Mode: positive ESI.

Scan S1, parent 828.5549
- 86.095,33 [C5H12N+]
- 115.078,10
- 146.983,46 [C4H4O4P+]
- 184.073,100
- 261.907,9
- 350.076,8
- 366.784,15
- 397.003,9
- 645.486,57
- 769.486,34
- 770.461,16
- 771.495,10 [C43H73NaO8P+]
- 773.500,17
- 825.600,9
- 825.958,10
- 825.991,11
- 826.037,9
- 826.852,11
Best ion formula, uncertain: C46H80NNaO8P+. A better scan would help confirm this. Elutes at 8.0 min.

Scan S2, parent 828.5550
- 86.096,11 [C5H12N+]
- 133.099,6
- 146.983,21 [C4H4O4P+]
- 163.015,8
- 184.070,22
- 185.073,6
- 489.225,6 [C24H37NNaO6P+•]
- 623.515,5
- 624.510,6
- 645.482,30
- 646.485,19
- 647.491,6
- 649.518,10
- 769.203,6
- 769.487,26
- 770.479,23 [C43H72NaO8P+•]
- 825.940,5
- 828.552,100 [C46H80NNaO8P+ (precursor)]
Tentatively the lipid PC 38:6 (C46H80NO8P, [M+Na]+). Another ion of the same compound would help confirm this. Elutes at 7.7 min.

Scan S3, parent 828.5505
- 86.095,14
- 135.119,9
- 184.072,56
- 203.181,8
- 315.102,11
- 400.846,12
- 550.334,14
- 571.485,8
- 626.014,8
- 627.532,14
- 645.482,21
- 646.483,23
- 647.497,11
- 769.478,30 [C43H71NaO8P+]
- 770.471,15 [C42H70NNaO8P+]
- 819.468,8
- 825.976,12
- 828.554,100 [C46H80NNaO8P+ (precursor)]
Best ion formula, uncertain: C46H80NNaO8P+. Elutes at 7.7 min.

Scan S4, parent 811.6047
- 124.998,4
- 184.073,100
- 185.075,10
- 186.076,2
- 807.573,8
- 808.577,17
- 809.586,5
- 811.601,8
Likely the lipid PC 38:4 (C46H84NO8P, [M+H]+). The selected precursor is its M+1 isotope peak. Elutes at 7.8 min.

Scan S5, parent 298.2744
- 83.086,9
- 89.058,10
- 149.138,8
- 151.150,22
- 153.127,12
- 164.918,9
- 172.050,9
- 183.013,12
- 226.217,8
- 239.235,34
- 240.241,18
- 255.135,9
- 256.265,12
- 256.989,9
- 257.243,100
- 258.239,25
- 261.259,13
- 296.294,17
Best ion formula, uncertain: C18H36NO2+. Much of the strong signal is not assigned to this ion. Elutes at 7.7 min.

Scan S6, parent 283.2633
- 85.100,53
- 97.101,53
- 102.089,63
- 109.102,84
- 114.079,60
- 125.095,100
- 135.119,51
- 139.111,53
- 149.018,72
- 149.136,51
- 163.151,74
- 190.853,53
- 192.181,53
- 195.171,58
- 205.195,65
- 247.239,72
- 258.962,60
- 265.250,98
Composition C18H35O2+; not identified further. Much of the strong signal is not assigned to this ion. Elutes at 8.0 min.

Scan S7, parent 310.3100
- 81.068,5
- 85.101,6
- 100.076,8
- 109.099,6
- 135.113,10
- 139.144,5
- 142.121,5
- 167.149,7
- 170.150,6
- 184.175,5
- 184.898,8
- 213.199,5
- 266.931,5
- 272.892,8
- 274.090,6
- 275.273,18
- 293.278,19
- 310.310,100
Ion C20H40NO+, likely [M+H]+ of C20H39NO; structure open. Elutes at 8.1 min.

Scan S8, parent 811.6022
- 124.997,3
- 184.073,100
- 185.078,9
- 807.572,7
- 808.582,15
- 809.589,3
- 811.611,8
Likely the lipid PC 38:4 (C46H84NO8P, [M+H]+). The selected precursor is its M+1 isotope peak. Elutes at 8.0 min.

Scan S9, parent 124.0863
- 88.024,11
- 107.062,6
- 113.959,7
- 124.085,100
Best ion formula, uncertain: C6H10N3+. A better scan would help confirm this. Elutes at 8.1 min.

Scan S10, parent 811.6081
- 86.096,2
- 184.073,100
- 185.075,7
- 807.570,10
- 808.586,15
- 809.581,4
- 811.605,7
Likely the lipid PC 38:4 (C46H84NO8P, [M+H]+). The selected precursor is its M+1 isotope peak. Elutes at 8.1 min.

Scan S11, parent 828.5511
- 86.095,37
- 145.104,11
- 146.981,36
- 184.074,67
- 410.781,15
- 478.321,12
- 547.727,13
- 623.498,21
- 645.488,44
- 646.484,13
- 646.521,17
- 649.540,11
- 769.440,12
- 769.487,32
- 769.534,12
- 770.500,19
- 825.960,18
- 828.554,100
Best ion formula, uncertain: C46H80NNaO8P+. A better scan would help confirm this. Elutes at 7.9 min.

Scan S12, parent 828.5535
- 86.096,12 [C5H12N+]
- 146.982,21
- 184.072,93 [C5H15NO4P+]
- 305.977,7
- 361.967,7
- 489.238,7 [C27H38O6P+]
- 564.261,8
- 645.492,33
- 646.475,11
- 647.499,9
- 649.469,7
- 769.510,9 [C46H74O7P+]
- 770.476,19 [C44H69NO8P+]
- 771.494,9 [C45H72O8P+]
- 824.638,7
- 825.066,7
- 825.972,13
- 828.546,100 [C48H79NO8P+ (precursor)]
Likely the lipid PC 40:8;O (C48H80NO9P, [M+H-H2O]+). Elutes at 8.1 min.

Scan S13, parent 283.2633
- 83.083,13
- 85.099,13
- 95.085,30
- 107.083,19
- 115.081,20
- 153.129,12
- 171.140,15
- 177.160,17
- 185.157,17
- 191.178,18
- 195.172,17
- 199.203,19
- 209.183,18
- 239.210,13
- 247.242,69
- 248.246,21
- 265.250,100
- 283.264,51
Composition C18H35O2+; not identified further. A better scan would help confirm this. Elutes at 8.0 min.

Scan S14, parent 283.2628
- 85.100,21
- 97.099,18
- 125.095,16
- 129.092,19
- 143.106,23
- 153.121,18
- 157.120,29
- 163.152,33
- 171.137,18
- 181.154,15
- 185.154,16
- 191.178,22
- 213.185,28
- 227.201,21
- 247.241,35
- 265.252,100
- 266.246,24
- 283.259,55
Mass differences fit H2O to 265.252, 2 H2O to 247.241. Small ions: 85.100 C6H13+. No confident formula. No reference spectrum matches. Elutes at 8.0 min.

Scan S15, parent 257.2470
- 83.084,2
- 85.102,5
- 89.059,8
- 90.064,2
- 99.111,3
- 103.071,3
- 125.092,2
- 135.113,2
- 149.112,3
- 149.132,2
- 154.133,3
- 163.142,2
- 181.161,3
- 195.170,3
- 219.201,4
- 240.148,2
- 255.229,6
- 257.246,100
Ion C16H33O2+, likely [M+H]+ of C16H32O2; structure open. Elutes at 7.7 min.

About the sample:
Species: Mus musculus
Acquired on: maXis
Health: autism spectrum disorder model
Study: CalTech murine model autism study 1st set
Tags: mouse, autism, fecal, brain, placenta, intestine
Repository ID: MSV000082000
